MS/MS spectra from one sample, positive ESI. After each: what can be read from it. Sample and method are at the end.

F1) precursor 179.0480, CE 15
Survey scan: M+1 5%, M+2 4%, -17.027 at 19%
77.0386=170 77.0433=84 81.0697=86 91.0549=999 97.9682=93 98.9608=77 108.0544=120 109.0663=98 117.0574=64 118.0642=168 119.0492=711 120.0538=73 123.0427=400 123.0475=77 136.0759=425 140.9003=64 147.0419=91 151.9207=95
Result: Formula: undetermined. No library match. Retention 65 s.

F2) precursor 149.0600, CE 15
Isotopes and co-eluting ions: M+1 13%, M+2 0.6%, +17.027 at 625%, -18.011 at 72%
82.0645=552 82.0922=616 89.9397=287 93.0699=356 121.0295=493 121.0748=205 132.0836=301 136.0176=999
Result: Precursor loses C2H4 to 121.0295. Formula: undetermined. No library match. Retention 119 s.

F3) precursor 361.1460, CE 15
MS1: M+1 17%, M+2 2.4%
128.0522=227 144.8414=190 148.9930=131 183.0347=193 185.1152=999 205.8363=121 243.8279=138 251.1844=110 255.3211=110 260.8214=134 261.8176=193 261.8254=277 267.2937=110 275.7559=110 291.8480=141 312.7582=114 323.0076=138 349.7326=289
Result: Precursor loses C6H8O6 to 185.1152. Formula: undetermined. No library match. Retention 194 s.

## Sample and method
Acquired on: Waters SYNAPT G2-S
